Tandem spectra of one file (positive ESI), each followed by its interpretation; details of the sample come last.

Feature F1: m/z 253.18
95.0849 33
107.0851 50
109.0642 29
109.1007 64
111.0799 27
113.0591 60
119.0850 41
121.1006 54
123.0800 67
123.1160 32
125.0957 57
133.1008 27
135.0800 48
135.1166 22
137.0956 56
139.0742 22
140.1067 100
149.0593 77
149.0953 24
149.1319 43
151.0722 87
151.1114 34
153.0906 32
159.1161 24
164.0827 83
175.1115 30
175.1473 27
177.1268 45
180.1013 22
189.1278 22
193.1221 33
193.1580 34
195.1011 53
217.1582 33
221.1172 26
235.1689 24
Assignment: Low-mass fragments fit 149.1319 C11H17+, 135.1166 C10H15+, 133.1008 C10H13+, 123.1160 C9H15+, 121.1006 C9H13+, 119.0850 C9H11+, 109.1007 C8H13+, 107.0851 C8H11+, 95.0849 C7H11+. Retention 3.7 min.

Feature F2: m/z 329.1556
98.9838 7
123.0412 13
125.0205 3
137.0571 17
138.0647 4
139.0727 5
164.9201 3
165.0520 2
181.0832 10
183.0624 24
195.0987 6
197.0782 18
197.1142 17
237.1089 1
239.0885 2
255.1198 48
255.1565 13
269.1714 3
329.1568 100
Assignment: No annotation. Retention 3.8 min.

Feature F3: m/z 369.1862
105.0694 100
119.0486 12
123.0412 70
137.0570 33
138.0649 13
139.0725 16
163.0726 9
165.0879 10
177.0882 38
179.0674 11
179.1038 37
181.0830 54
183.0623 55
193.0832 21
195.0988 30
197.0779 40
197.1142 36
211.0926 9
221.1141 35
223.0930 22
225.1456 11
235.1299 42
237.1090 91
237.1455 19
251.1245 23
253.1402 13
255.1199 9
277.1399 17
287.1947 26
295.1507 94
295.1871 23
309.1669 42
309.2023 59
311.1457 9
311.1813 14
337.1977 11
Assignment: Low-mass fragments fit 105.0694 C8H9+. Retention 3.8 min.

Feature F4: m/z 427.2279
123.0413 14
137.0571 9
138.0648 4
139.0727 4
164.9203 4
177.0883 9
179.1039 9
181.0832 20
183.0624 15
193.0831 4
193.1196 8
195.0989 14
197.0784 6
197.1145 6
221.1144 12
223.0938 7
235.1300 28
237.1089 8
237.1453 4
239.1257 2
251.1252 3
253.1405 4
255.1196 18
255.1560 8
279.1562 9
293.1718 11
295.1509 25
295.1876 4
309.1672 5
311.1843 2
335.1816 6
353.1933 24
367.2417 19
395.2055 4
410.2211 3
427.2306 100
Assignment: No annotation. Retention 3.8 min.

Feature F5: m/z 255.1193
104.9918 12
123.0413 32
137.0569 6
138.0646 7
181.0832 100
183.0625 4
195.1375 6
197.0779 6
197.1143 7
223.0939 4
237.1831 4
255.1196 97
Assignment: No annotation. Retention 3.8 min.

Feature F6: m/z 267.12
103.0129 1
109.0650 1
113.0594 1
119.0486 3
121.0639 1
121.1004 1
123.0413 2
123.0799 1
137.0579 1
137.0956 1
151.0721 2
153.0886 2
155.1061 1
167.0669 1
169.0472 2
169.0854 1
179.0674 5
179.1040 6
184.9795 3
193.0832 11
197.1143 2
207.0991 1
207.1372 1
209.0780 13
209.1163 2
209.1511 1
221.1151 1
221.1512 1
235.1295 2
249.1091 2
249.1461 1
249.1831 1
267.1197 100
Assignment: Low-mass fragments fit 121.1004 C9H13+, 109.0650 C7H9O+. Retention 3.9 min.

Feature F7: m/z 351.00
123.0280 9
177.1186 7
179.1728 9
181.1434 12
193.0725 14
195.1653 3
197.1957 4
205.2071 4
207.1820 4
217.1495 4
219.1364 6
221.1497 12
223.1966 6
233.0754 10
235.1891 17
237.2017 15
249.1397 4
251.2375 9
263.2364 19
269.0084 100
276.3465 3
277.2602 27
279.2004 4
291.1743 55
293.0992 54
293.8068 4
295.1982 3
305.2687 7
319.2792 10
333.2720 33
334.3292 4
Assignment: Probably not a sample metabolite as such: salt cluster ion, C8H12O8Na5+. A better scan would help confirm this. Retention 3.9 min.

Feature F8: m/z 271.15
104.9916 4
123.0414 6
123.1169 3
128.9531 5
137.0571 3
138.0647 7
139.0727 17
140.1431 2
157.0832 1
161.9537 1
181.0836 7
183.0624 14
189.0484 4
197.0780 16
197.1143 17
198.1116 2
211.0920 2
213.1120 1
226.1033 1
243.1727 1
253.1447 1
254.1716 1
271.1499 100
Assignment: Not annotated. Retention 3.9 min.

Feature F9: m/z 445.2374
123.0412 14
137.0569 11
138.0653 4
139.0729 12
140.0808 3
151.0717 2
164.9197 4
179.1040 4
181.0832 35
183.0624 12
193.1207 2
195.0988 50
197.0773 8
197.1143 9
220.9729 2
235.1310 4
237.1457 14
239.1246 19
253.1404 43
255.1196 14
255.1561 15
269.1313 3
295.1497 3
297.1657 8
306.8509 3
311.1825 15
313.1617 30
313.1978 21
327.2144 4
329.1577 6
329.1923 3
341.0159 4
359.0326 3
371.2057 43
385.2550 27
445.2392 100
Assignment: Low-mass fragments fit 140.0808 C6H10N3O+, 138.0653 C6H8N3O+. Retention 4.0 min.

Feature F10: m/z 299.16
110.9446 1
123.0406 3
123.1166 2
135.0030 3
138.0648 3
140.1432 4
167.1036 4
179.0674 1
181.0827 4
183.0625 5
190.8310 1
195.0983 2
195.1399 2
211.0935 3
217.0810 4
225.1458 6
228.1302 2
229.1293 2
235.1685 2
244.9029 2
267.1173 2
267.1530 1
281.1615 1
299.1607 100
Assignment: Low-mass fragments fit 140.1432 C9H18N+, 123.1166 C9H15+. Retention 4.0 min.

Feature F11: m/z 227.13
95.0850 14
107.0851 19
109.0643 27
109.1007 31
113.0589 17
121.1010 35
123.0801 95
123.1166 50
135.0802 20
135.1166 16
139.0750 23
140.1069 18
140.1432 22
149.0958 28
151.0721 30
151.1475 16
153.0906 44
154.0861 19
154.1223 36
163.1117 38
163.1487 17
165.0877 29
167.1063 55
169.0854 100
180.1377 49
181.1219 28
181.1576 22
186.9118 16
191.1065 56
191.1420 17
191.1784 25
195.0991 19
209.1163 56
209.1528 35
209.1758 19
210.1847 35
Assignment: Low-mass fragments fit 151.1475 C11H19+, 140.1432 C9H18N+, 135.1166 C10H15+, 123.1166 C9H15+, 121.1010 C9H13+, 109.1007 C8H13+, 107.0851 C8H11+, 95.0850 C7H11+. Retention 4.1 min.

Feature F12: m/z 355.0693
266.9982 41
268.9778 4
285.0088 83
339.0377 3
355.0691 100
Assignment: Reads as siloxane background ion. Retention 4.2 min.

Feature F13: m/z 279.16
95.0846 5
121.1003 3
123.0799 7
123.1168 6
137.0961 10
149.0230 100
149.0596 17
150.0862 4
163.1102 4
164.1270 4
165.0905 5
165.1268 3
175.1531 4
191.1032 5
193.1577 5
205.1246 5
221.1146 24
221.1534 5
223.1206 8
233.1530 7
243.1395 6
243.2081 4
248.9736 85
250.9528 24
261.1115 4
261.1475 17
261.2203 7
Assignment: Low-mass fragments fit 137.0961 C9H13O+, 123.1168 C9H15+. Retention 4.3 min.

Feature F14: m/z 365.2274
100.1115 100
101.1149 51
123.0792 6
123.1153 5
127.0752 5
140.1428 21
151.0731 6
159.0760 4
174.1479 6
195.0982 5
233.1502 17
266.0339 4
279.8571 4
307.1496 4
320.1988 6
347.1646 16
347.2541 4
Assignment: Low-mass fragments fit 140.1428 C9H18N+, 127.0752 C7H11O2+, 100.1115 C6H14N+. Retention 4.4 min.

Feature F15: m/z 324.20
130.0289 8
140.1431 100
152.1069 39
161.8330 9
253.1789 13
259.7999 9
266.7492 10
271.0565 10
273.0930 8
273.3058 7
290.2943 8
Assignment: Low-mass fragments fit 152.1069 C9H14NO+, 140.1431 C9H18N+. Retention 4.5 min.

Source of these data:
Organism or sample type: Homo sapiens
MS platform: LTQ Orbitrap Velos
Study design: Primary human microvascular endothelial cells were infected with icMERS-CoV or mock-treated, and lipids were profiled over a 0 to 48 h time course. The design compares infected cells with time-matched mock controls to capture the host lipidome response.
Treatment: icMERS-CoV infection
Time: 48 h
Material: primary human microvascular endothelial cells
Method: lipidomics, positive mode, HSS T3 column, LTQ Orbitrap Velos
Extract: MPLEx chloroform phase (lipids)
Data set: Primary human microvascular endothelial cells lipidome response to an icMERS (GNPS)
Tags: omics, lipidomics, MERS-CoV
